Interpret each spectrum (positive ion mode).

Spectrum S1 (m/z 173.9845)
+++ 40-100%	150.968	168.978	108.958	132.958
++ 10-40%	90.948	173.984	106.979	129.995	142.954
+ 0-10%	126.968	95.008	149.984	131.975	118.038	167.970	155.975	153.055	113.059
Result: Reads as inorganic or metal-containing ion. tR 5.8 min.

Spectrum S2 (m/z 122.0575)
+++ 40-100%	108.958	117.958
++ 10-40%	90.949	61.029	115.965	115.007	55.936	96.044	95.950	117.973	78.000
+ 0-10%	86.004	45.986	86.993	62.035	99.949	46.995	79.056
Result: By mass alone: 61.029 C2H5O2+. tR 5.9 min.

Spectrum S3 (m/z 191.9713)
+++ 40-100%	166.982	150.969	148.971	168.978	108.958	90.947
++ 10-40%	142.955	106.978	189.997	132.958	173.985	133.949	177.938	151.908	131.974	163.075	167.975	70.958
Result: Reads as inorganic or metal-containing ion. tR 5.9 min.

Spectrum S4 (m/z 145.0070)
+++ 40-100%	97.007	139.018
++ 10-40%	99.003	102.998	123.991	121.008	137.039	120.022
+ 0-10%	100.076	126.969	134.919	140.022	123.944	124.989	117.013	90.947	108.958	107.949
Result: Mass differences fit C2H2O to 102.998, CH2O2 to 99.003. tR 6.0 min.

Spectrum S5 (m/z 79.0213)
+++ 40-100%	63.998	44.979 [CHS+]	46.995 [CH3S+]
++ 10-40%	79.022 [precursor]	62.017	62.990 [CH3OS+]	45.987
+ 0-10%	45.978	61.014	63.019	47.968	68.952	55.935
Result: The ion is C2H7OS+. Likely class: Sulfoxides. tR 6.0 min.

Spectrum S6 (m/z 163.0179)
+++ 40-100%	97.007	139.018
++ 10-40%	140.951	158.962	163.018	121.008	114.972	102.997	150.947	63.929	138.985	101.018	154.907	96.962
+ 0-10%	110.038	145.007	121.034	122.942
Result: Mass differences fit C2H2O to 121.008, C2H4O2 to 102.997. tR 6.0 min.

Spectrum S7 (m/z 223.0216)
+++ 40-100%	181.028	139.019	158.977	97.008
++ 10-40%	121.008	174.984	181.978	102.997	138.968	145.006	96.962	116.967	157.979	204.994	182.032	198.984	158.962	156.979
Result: Unassigned. tR 6.0 min.

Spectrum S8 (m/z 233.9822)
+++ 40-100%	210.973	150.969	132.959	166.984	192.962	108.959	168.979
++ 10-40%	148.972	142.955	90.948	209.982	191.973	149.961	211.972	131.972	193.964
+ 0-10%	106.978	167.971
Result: Reads as inorganic or metal-containing ion. tR 6.0 min.

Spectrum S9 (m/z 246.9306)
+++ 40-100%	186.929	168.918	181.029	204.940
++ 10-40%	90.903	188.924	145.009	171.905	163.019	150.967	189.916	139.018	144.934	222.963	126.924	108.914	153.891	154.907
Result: Reads as inorganic or metal-containing ion. tR 6.0 min.

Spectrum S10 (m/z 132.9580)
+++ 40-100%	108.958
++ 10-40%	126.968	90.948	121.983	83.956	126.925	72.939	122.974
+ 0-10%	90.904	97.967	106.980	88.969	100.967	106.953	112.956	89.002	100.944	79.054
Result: Reads as inorganic or metal-containing ion. tR 6.1 min.

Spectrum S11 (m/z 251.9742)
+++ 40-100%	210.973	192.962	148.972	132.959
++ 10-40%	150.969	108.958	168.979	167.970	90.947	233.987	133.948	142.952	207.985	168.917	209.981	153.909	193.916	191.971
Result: Reads as inorganic or metal-containing ion. tR 6.1 min.

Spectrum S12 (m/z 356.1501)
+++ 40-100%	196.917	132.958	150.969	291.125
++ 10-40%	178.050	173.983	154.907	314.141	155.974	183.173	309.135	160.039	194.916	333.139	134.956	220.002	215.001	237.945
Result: Mass differences fit C2H2O to 314.141. tR 6.1 min.

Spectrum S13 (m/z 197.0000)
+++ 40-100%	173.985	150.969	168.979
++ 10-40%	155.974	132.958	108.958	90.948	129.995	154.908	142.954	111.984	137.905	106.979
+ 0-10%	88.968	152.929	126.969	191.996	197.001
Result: Reads as inorganic or metal-containing ion. tR 6.1 min.

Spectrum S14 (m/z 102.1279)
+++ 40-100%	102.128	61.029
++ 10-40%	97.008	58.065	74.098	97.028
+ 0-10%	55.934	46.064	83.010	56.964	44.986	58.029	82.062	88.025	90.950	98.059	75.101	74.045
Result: Tentative composition C6H16N+. tR 6.2 min.

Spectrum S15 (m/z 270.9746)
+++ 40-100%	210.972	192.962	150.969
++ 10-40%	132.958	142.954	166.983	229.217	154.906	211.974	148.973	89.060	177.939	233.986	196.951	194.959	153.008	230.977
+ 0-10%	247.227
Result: Reads as inorganic or metal-containing ion. tR 6.2 min.

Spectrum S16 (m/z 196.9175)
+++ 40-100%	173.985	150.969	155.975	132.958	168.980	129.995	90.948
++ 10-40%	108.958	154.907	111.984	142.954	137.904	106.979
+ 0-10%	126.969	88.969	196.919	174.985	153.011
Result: Reads as inorganic or metal-containing ion. tR 6.3 min.

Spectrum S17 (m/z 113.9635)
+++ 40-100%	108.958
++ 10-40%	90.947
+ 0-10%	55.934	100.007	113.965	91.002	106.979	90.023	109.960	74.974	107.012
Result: Reads as inorganic or metal-containing ion. tR 6.3 min.

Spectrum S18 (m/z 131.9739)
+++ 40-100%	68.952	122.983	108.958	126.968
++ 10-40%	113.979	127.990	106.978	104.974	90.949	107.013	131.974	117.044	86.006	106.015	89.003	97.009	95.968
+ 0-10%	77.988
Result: Not annotated. tR 6.4 min.

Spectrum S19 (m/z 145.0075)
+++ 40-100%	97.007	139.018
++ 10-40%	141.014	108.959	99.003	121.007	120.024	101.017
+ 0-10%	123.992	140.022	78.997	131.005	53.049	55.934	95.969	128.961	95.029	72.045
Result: Mass differences fit CO2 to 101.017, CH2O2 to 99.003. tR 6.5 min.

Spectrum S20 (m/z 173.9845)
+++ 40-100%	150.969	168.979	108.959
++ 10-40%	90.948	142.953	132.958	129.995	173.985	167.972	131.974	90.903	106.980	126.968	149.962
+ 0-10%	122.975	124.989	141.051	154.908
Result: Reads as inorganic or metal-containing ion. tR 6.5 min.

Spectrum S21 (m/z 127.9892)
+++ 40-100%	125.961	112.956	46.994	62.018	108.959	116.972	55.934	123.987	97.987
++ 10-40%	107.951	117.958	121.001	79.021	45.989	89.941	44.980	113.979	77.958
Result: Reads as inorganic or metal-containing ion. tR 6.5 min.

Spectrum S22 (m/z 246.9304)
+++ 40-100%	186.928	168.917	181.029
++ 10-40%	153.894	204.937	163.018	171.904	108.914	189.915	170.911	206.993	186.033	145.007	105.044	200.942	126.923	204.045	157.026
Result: Reads as inorganic or metal-containing ion. This scan alone may not settle the call. tR 6.5 min.

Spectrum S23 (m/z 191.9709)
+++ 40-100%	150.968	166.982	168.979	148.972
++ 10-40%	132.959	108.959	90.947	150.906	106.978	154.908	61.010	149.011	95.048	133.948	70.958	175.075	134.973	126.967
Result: Reads as inorganic or metal-containing ion. tR 6.6 min.

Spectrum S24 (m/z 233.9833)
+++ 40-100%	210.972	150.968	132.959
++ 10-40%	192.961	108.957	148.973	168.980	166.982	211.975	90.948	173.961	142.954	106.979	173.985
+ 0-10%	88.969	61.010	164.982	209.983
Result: Reads as inorganic or metal-containing ion. tR 6.6 min.

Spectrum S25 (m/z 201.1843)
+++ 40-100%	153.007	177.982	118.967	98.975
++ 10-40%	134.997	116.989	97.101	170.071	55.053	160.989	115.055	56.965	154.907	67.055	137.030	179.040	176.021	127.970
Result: Tentative composition C12H25O2+. Much of the strong signal is not assigned to this ion. tR 6.7 min.

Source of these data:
Organism: Stereospermum acuminatissimum
Study design: Dereplication of iridoid-type compounds in an extract of Stereospermum acuminatissimum using GNPS molecular networking.
Project: extraction of irridoids from stereospermum genus.
Tags: iridoids
